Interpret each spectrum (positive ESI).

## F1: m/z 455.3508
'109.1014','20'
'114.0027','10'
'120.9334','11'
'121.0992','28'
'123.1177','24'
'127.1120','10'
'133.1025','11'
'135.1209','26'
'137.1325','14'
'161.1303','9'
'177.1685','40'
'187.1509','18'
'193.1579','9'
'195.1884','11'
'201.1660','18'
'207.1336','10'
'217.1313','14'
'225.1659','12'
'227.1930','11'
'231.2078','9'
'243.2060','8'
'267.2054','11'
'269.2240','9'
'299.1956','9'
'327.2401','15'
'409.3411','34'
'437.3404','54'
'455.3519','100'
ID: Ion formula C30H47O3+; adduct and structure open. Eluted at 7.3 min.

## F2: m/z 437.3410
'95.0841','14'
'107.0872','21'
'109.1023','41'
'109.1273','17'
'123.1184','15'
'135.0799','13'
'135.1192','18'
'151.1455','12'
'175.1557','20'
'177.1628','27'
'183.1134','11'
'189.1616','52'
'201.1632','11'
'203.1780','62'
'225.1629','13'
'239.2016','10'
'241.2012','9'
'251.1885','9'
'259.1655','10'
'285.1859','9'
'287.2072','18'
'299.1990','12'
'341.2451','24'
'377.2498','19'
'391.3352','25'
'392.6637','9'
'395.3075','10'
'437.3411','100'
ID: Ion formula C30H45O2+; adduct and structure open. Eluted at 7.3 min.

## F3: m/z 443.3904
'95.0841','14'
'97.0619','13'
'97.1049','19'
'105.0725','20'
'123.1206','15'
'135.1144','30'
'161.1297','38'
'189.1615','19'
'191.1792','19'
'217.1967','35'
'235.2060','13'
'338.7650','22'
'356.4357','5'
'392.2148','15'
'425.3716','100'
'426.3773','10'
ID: Ion formula C30H51O2+; adduct and structure open. A better scan would help confirm this. Much of the strong signal is not assigned to this ion. Eluted at 7.3 min.

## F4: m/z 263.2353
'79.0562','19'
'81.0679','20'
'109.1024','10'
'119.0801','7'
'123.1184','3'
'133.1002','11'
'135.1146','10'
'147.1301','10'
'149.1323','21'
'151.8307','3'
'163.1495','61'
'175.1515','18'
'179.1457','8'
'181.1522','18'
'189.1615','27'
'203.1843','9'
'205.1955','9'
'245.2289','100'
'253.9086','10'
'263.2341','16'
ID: Best ion formula, uncertain: C18H31O+. Much of the strong signal is not assigned to this ion. Eluted at 7.3 min.

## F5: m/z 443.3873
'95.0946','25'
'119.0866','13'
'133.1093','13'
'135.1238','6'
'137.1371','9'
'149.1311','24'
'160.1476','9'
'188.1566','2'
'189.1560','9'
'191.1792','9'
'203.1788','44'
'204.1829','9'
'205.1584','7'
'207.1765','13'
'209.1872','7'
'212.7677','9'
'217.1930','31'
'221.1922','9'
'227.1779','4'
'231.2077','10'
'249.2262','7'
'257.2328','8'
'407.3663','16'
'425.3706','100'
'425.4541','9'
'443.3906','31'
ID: C30H51O2+; most likely C30H50O2 as [M+H]+. No structure assigned. Eluted at 7.3 min.

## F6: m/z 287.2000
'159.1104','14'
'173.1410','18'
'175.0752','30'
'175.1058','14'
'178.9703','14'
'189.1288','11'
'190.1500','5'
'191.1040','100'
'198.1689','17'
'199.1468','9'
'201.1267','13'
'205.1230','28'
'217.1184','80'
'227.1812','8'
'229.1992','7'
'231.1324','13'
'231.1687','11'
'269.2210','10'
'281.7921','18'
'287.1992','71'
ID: Best ion formula, uncertain: C19H27O2+. Eluted at 7.4 min.

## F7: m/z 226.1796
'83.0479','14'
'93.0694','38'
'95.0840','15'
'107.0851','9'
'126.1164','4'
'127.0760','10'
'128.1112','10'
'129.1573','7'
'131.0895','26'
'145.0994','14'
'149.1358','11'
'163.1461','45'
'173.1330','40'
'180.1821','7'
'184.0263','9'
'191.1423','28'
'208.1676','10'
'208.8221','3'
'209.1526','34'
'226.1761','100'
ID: Mass differences fit NH3 to 209.1526, H2O to 208.1676, H2O + NH3 to 191.1423. By mass alone: 127.0760 C7H11O2+, 107.0851 C8H11+, 93.0694 C7H9+. Eluted at 7.6 min.

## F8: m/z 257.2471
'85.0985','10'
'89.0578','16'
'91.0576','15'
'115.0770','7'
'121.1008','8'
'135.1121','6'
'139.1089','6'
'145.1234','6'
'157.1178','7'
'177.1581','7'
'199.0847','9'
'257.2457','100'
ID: C16H33O2+; most likely C16H32O2 as [M+H]+. No structure assigned. Eluted at 7.6 min.

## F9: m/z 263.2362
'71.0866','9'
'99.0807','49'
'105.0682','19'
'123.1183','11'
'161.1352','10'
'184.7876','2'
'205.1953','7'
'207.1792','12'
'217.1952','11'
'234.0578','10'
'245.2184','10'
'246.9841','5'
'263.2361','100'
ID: Best ion formula, uncertain: C18H31O+. A better scan would help confirm this. Eluted at 7.6 min.

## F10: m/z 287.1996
'95.0859','5' = C7H11+
'119.9666','6'
'144.0524','5'
'147.1106','5'
'149.0556','4'
'157.0684','10'
'162.0676','5'
'175.0799','9'
'179.0602','5'
'179.1055','5' = C11H15O2+
'188.0800','4'
'191.1055','100' = C12H15O2+
'192.1063','5'
'205.1219','59' = C13H17O2+
'206.1531','4'
'217.1205','82' = C14H17O2+
'218.1247','6'
'227.2465','4'
'231.1356','12'
'279.9789','5'
'287.2004','64' = C19H27O2+ (precursor)
ID: Ion formula C19H27O2+; adduct and structure open. A better scan would help confirm this. Confidence 0.95. Eluted at 7.7 min.

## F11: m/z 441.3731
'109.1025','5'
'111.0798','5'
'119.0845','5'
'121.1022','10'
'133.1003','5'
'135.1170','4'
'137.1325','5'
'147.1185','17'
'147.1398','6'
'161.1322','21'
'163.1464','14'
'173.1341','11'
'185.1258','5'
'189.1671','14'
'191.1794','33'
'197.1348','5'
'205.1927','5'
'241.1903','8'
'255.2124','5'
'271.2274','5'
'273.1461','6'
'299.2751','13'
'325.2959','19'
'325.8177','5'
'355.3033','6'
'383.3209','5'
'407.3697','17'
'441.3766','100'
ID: By mass alone: 161.1322 C12H17+, 137.1325 C10H17+, 135.1170 C10H15+, 133.1003 C10H13+, 119.0845 C9H11+. Eluted at 7.7 min.

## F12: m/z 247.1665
'120.0802','5' = C8H10N+
'124.0867','100' = C6H10N3+
'148.0918','8'
'150.0648','4'
'159.1179','4'
'165.1134','15' = C8H13N4+
'173.1383','6'
'175.1452','3'
'189.1151','5'
'206.1421','4'
'229.1978','8'
'247.1666','33' = C12H19N6+ (precursor)
ID: Ion formula C12H19N6+; adduct and structure open. A better scan would help confirm this. Confidence 0.97. Eluted at 7.7 min.

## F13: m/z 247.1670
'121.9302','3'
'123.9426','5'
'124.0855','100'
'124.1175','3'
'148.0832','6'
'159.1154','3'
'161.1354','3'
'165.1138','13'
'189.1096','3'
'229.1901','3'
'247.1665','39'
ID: Ion formula C12H19N6+; adduct and structure open. A better scan would help confirm this. Eluted at 7.7 min.

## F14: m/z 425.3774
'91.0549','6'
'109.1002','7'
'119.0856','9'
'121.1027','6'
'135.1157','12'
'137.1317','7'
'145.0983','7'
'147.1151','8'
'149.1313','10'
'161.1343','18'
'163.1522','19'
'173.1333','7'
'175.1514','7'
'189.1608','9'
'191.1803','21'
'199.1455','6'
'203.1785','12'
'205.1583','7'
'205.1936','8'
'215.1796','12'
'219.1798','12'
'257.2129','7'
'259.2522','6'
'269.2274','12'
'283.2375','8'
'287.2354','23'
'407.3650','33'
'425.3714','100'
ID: Mass differences fit H2O to 407.3650. By mass alone: 149.1313 C11H17+, 137.1317 C10H17+, 135.1157 C10H15+, 119.0856 C9H11+, 109.1002 C8H13+, 91.0549 C7H7+. Eluted at 7.9 min.

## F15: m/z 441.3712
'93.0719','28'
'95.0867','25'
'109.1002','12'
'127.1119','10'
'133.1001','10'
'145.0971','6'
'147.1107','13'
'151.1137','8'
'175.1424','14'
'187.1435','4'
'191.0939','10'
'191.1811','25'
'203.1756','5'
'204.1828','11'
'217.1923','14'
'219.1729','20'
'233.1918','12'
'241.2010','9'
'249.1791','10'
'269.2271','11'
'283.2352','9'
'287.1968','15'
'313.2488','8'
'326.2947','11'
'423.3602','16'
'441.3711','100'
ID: Ion formula C30H49O2+; adduct and structure open. Eluted at 7.9 min.

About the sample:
Sample origin: Rosmarinus officinalis
MS platform: Maxis II qTOF
Sample metadata: method: Maxis II qTOF; material: leaf; setting: plant zone 3
Study: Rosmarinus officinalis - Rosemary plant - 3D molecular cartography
Keywords: Rosmary, 3d molecular cartography
MassIVE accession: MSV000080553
